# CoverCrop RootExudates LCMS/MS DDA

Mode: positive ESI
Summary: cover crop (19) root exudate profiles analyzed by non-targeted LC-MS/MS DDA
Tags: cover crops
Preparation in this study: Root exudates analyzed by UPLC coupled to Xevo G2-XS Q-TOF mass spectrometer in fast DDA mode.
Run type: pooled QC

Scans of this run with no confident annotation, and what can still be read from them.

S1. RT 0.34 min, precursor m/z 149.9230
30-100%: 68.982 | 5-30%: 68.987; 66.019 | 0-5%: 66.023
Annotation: Reads as inorganic or metal-containing ion. (p = 0.65)

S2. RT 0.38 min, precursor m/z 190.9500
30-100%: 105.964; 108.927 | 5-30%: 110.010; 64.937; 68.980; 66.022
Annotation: Reads as inorganic or metal-containing ion. (p = 0.80)

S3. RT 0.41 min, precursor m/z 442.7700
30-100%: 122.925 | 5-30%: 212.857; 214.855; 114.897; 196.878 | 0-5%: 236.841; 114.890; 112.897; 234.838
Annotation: Reads as inorganic or metal-containing ion. (p = 0.65)

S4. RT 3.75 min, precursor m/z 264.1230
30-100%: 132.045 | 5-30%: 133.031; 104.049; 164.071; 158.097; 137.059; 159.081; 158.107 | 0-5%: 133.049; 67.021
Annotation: Ion formula probably C14H18NO4+. (p = 0.71).
Assigned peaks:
164.071 C9H10NO2+ loss of C5H8O2
159.081 C11H11O+ loss of C3H7NO3
158.097 C11H12N+ loss of C3H6O4
137.059 C8H9O2+ loss of C6H9NO2
132.045 C8H6NO+ loss of C6H12O3
104.049 C7H6N+ loss of C7H12O4

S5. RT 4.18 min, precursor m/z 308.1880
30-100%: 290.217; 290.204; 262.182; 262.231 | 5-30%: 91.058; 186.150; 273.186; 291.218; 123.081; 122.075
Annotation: Ion formula probably C17H26NO4+. A better scan would help confirm this.

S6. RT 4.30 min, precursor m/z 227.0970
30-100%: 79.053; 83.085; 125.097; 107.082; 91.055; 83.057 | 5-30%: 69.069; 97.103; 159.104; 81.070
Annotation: Ion formula probably C9H15N4OS+. This ion alone may not settle the call. (p = 0.51).
Assigned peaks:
91.055 C7H7+ loss of C2H8N4OS
83.085 C6H11+ loss of C3H4N4OS
81.070 C6H9+ loss of C3H6N4OS
79.053 C6H7+ loss of C3H8N4OS
69.069 C5H9+ loss of C4H6N4OS

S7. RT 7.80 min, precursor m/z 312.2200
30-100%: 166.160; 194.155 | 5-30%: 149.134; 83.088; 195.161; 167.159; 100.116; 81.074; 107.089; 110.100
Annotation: Ion formula probably C17H30NO4+. This ion alone may not settle the call. (p = 0.57).
Assigned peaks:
194.155 C12H20NO+ loss of C5H10O3
166.160 C11H20N+ loss of C6H10O4

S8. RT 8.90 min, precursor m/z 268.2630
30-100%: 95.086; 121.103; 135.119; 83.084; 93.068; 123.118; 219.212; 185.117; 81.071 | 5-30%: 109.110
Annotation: Ion formula probably C17H34NO+.
